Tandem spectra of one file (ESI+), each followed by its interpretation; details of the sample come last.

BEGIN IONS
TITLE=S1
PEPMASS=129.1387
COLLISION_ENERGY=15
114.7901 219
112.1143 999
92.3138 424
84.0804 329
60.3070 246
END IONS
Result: C7H17N2+; most likely C7H16N2 as [M+H]+. No structure assigned. tR 0.6 min.

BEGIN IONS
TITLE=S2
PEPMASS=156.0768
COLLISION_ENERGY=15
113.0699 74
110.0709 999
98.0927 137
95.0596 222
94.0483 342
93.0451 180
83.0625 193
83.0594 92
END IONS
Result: Ion formula probably C6H10N3O2+. This spectrum alone may not be enough to confirm it. Estimated probability 0.66. tR 0.7 min.
Possible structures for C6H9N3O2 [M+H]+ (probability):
- histidine, NC(Cc1c[nH]cn1)C(=O)O (0.40)
- not listed (0.60)
Peak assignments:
- 83.0594 C4H7N2+
- 93.0451 C5H5N2+
- 95.0596 C5H7N2+
- 110.0709 C5H8N3+

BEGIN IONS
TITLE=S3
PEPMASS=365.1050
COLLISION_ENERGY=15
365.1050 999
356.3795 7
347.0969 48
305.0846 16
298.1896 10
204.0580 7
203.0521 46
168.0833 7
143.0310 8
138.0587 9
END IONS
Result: Ion formula C12H22NaO11+; adduct and structure open. tR 0.7 min.

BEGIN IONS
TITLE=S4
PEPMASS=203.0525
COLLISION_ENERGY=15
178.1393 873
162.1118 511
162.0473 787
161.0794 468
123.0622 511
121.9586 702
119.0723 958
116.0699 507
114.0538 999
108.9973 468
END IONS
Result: Ion formula C6H12NaO6+; adduct and structure open. May be an in-source fragment. Some main peaks are unassigned, so the spectrum may be mixed. tR 0.8 min.

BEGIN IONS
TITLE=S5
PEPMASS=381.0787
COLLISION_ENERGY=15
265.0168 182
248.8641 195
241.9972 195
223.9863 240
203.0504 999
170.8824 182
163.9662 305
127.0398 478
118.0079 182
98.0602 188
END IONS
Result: Formula: undetermined. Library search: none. tR 0.8 min.

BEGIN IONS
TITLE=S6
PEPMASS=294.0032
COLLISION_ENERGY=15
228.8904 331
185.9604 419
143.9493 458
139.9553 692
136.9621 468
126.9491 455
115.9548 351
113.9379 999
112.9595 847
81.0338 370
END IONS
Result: Formula: undetermined. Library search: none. tR 0.9 min.

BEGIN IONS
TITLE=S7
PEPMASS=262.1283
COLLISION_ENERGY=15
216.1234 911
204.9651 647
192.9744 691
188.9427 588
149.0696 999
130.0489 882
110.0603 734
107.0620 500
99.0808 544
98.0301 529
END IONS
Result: Ion formula probably C11H20NO6+. Some main peaks are unassigned, so the spectrum may be mixed. tR 1.0 min.

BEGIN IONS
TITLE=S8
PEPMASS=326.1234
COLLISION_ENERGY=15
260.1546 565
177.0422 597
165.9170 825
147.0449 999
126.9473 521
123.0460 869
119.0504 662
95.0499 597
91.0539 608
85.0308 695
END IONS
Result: Ion formula probably C15H20NO7+. Some main peaks are unassigned, so the spectrum may be mixed. tR 1.0 min.

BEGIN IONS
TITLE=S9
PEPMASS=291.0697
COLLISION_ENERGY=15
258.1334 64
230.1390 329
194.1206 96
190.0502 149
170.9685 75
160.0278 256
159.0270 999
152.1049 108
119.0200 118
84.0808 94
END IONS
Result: Ion formula probably C10H12N4NaO5+. Estimated probability 0.66. tR 1.1 min.
Possible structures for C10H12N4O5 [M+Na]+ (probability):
- Inosine, O=c1nc[nH]c2c1ncn2C1OC(CO)C(O)C1O (0.28)
- Allopurinol riboside, OCC1OC(n2ncc3c(O)ncnc32)C(O)C1O (0.07)
- not listed (0.65)
Peak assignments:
- 84.0808 C5H10N+
- 152.1049 C7H12N4+•

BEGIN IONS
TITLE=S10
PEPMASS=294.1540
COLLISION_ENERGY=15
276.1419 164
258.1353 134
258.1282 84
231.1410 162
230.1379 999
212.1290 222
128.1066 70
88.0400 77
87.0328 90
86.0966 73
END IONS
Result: C12H24NO7+; most likely C12H23NO7 as [M+H]+. No structure assigned. Estimated probability 0.78. tR 1.3 min.
Peak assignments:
- 86.0966 C5H12N+
- 88.0400 C3H6NO2+
- 128.1066 C7H14NO+
- 212.1290 C11H18NO3+
- 230.1379 C11H20NO4+

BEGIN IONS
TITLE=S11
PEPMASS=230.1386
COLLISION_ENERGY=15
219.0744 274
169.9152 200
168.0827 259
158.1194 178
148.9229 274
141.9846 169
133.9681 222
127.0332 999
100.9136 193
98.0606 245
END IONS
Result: Ion formula C11H20NO4+; adduct and structure open. May be an in-source fragment. Some main peaks are unassigned, so the spectrum may be mixed. tR 1.3 min.

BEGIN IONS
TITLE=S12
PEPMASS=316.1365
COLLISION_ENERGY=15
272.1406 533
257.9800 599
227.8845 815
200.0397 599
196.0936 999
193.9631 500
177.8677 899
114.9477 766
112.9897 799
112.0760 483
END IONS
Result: Ion formula C12H23NNaO7+; adduct and structure open. Another ion of the same compound would help confirm this. Some main peaks are unassigned, so the spectrum may be mixed. tR 1.4 min.

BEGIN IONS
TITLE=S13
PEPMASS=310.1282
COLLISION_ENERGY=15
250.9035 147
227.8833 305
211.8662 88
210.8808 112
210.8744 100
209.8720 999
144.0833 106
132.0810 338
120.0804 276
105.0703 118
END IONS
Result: Ion formula probably C15H20NO6+. Some main peaks are unassigned, so the spectrum may be mixed. tR 1.7 min.

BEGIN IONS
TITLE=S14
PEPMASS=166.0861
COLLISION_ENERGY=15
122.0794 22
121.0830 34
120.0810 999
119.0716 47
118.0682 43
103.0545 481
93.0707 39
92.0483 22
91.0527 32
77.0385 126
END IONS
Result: Ion formula probably C9H12NO2+. This spectrum alone may not be enough to confirm it. Estimated probability 0.71. tR 1.8 min.
Possible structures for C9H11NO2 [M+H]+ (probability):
- Phenylalanine, NC(Cc1ccccc1)C(=O)O (0.19)
- not listed (0.81)
Peak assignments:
- 77.0385 C6H5+
- 103.0545 C8H7+
- 120.0810 C8H10N+

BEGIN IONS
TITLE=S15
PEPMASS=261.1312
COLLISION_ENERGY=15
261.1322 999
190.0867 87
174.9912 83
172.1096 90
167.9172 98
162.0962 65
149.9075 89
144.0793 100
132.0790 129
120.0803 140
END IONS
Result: Formula: undetermined. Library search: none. tR 1.8 min.

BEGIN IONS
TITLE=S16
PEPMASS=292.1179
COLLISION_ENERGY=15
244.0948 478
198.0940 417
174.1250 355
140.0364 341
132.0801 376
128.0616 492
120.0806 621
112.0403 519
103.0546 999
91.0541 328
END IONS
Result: Ion formula probably C15H18NO5+. tR 1.8 min.

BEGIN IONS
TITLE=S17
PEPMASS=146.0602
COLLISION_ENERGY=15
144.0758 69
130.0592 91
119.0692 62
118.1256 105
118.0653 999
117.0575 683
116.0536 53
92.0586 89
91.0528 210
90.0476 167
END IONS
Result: Ion formula C9H8NO+; adduct and structure open. A better scan would help confirm this. Estimated probability 0.98. tR 1.9 min.
Peak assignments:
- 117.0575 C8H7N+•
- 118.0653 C8H8N+

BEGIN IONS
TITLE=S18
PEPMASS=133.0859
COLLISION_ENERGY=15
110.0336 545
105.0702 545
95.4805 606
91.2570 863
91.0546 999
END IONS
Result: Ion formula probably C6H13O3+. Some main peaks are unassigned, so the spectrum may be mixed. tR 2.0 min.

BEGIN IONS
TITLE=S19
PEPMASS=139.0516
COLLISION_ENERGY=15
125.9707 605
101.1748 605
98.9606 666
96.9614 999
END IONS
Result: Ion formula probably C4H12O3P+. Some main peaks are unassigned, so the spectrum may be mixed. tR 2.0 min.

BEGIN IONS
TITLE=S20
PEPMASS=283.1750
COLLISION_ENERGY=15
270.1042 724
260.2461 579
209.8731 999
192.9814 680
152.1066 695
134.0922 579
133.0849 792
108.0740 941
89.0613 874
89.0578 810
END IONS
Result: Formula: undetermined. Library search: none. tR 2.1 min.

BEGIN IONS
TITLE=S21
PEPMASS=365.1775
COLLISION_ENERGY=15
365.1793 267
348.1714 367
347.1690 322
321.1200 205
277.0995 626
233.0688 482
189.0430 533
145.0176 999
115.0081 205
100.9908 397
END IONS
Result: Formula: undetermined. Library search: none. The spectrum may be mixed. tR 2.2 min.

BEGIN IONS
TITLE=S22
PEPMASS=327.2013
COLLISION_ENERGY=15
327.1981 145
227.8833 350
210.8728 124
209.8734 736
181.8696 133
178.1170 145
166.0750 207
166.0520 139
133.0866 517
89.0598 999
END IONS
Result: Tentatively heptaethylene glycol, OCCOCCOCCOCCOCCOCCOCCO (C14H30O8, [M+H]+). Some main peaks are unassigned, so the spectrum may be mixed. tR 2.2 min.

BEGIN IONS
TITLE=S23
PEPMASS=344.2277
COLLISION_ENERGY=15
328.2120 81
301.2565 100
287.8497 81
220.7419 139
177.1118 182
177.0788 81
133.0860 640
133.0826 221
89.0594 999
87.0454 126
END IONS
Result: Tentatively heptaethylene glycol, OCCOCCOCCOCCOCCOCCOCCO (C14H30O8, [M+NH4]+). Estimated probability 0.58. tR 2.2 min.
Possible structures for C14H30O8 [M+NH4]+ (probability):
- heptaethylene glycol, OCCOCCOCCOCCOCCOCCOCCO (0.58)
- not listed (0.42)
Peak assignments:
- 89.0594 C4H9O2+
- 133.0860 C6H13O3+
- 177.1118 C8H17O4+

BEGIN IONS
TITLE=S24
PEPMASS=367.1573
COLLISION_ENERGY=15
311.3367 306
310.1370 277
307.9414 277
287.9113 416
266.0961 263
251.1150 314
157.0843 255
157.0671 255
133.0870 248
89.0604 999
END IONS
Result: Formula: undetermined. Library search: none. tR 2.3 min.

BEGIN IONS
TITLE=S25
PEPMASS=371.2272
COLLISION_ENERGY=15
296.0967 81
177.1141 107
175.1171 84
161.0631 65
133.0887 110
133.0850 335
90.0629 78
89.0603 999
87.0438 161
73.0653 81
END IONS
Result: Ion formula probably C16H35O9+. Estimated probability 0.86. tR 2.3 min.
Peak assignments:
- 73.0653 C4H9O+
- 87.0438 C4H7O2+
- 89.0603 C4H9O2+

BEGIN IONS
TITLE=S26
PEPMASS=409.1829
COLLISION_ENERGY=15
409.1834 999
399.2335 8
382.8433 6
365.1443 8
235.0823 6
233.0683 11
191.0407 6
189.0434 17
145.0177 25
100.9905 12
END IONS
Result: Ion formula C16H34KO9+; adduct and structure open. Another ion of the same compound would help confirm this. tR 2.3 min.

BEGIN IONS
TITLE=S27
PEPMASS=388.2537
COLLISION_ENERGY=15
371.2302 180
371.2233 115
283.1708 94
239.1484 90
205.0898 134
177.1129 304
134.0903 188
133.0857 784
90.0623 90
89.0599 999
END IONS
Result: [M+NH4]+ of C16H34O9, probably Octaethylene glycol, OCCOCCOCCOCCOCCOCCOCCOCCO. Class: Organooxygen compounds. Estimated probability 0.88. tR 2.3 min.
Possible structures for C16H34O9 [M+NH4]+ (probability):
- Octaethylene glycol, OCCOCCOCCOCCOCCOCCOCCOCCO (0.88)
- not listed (0.12)
Peak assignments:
- 89.0599 C4H9O2+ from *CCOCCO
- 133.0857 C6H13O3+ from *CCOCCOCCO
- 177.1129 C8H17O4+ from *CCOCCOCCOCCO
- 239.1484 C10H23O6+ from *OCCOCCOCCOCCOCCO

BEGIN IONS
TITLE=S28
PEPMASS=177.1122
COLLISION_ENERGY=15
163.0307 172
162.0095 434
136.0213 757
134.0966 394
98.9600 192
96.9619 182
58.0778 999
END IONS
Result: C8H17O4+; most likely C8H16O4 as [M+H]+. No structure assigned. Some main peaks are unassigned, so the spectrum may be mixed. tR 2.4 min.

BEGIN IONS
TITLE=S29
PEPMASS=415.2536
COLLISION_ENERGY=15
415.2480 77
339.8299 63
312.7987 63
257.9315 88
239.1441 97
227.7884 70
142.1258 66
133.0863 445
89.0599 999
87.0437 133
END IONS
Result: [M+H]+ of C18H38O10, probably Nonaethylene glycol, OCCOCCOCCOCCOCCOCCOCCOCCOCCO. Estimated probability 0.81. tR 2.4 min.
Possible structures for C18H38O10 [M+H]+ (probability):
- Nonaethylene glycol, OCCOCCOCCOCCOCCOCCOCCOCCOCCO (0.81)
- not listed (0.19)
Peak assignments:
- 87.0437 C4H7O2+
- 89.0599 C4H9O2+ from *CCOCCO
- 133.0863 C6H13O3+ from *CCOCCOCCO

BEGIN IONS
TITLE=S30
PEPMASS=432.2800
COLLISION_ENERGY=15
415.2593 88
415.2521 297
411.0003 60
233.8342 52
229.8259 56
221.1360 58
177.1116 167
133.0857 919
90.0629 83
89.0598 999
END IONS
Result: Ion formula probably C18H42NO10+. Another ion of the same compound would help confirm this. Estimated probability 0.75. tR 2.4 min.
Peak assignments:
- 89.0598 C4H9O2+
- 133.0857 C6H13O3+
- 177.1116 C8H17O4+

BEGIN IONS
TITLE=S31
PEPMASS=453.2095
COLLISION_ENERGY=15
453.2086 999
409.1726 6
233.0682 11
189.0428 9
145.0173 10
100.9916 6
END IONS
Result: Ion formula probably C18H38KO10+. Another ion of the same compound would help confirm this. tR 2.4 min.

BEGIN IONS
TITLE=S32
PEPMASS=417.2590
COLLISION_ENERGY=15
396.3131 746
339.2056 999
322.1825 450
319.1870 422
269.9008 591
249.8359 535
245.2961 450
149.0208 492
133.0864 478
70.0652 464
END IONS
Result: Formula: undetermined. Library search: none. tR 2.5 min.

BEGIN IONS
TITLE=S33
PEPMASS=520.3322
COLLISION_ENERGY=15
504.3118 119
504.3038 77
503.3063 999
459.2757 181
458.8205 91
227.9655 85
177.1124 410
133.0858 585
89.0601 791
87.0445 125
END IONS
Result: [M+NH4]+ of C22H46O12, probably undecaethylene glycol, OCCOCCOCCOCCOCCOCCOCCOCCOCCOCCOCCO. Class: Organooxygen compounds. Estimated probability 0.85. tR 2.8 min.
Possible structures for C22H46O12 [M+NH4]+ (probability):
- undecaethylene glycol, OCCOCCOCCOCCOCCOCCOCCOCCOCCOCCOCCO (0.85)
- not listed (0.15)
Peak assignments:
- 87.0445 C4H7O2+
- 89.0601 C4H9O2+ from *CCOCCO
- 133.0858 C6H13O3+ from *CCOCCOCCO
- 177.1124 C8H17O4+ from *CCOCCOCCOCCO
- 503.3063 C22H47O12+

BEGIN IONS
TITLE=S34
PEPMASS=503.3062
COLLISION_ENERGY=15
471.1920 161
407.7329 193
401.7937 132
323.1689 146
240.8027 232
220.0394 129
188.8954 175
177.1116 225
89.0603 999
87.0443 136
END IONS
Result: [M+H]+ of C22H46O12, probably undecaethylene glycol, OCCOCCOCCOCCOCCOCCOCCOCCOCCOCCOCCO. Some main peaks are unassigned, so the spectrum may be mixed. tR 2.8 min.

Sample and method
Mass spectrometer: Waters SYNAPT G2-S
